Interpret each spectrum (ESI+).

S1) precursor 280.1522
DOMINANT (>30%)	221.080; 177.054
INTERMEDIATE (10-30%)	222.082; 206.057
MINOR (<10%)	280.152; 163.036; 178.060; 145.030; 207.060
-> [M]+ of C15H22NO4, probably Feruloylcholine, COc1cc(C=CC(=O)OCC[N+](C)(C)C)ccc1O. Class: Cinnamic acids and derivatives. Estimated probability 0.76. Eluted at 2.4 min.
Possible structures for C15H22NO4 [M]+ (probability): Feruloylcholine, COc1cc(C=CC(=O)OCC[N+](C)(C)C)ccc1O (76%) | COc1ccc(C=CC(=O)OCC[N+](C)(C)C)cc1O (5%) | other (19%)
Peaks: 177.054 C10H9O3+ feruloyl acylium | 221.080 C12H13O4+ (piece *CCOC(=O)C=Cc1ccc(O)c(OC)c1) | 280.152 precursor

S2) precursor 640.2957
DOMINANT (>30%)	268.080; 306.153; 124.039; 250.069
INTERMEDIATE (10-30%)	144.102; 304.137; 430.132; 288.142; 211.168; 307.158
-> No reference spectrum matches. Formula: undetermined. Eluted at 3.3 min.

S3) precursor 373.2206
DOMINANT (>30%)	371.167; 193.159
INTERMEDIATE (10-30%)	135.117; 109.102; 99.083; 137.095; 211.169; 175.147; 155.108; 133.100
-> C19H33O7+; most likely C19H32O7 as [M+H]+. No structure assigned. Estimated probability 0.77. Eluted at 2.6 min.
Peaks: 109.102 C8H13+ | 135.117 C10H15+ | 137.095 C9H13O+ | 155.108 C9H15O2+ | 175.147 C13H19+ | 193.159 C13H21O+ | 211.169 C13H23O2+

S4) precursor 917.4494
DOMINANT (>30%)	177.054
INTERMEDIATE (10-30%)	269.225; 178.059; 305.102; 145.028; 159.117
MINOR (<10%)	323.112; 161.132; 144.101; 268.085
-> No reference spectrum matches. Formula: undetermined. Small ions: 159.117 C12H15+. Eluted at 3.8 min.

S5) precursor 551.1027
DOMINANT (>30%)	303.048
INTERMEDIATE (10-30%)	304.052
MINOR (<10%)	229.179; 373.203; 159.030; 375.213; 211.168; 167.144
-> Likely Quercetin 3-O-malonylglucoside, O=C(O)CC(=O)OCC1OC(Oc2c(-c3ccc(O)c(O)c3)oc3cc(O)cc(O)c3c2=O)C(O)C(O)C1O or a close isomer (C24H22O15, [M+H]+). Estimated probability 0.87. Eluted at 3.0 min.
Peaks: 159.030 C6H7O5+ | 303.048 C15H11O7+

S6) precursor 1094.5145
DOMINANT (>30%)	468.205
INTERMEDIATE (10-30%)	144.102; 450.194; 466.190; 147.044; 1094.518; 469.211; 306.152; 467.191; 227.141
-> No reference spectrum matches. Formula: undetermined. Eluted at 3.8 min.

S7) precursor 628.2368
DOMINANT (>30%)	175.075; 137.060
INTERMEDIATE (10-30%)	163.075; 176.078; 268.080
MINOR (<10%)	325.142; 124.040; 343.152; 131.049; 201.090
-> C32H38NO12+; most likely C32H37NO12 as [M+H]+. No structure assigned. Estimated probability 0.70. Eluted at 2.9 min.
Peaks: 124.040 C6H6NO2+ | 137.060 C8H9O2+ | 163.075 C10H11O2+ | 175.075 C11H11O2+ | 268.080 C12H14NO6+ | 325.142 C20H21O4+ | 343.152 C20H23O5+

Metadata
Organism: Capsicum annuum
MS platform: maXis
Preparation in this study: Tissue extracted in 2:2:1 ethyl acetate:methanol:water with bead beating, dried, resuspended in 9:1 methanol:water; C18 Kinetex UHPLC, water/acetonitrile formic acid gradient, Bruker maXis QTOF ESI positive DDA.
Method: maXis QTOF, C18, positive mode
Material: fruit
Study: 3D Nightshade MaXis
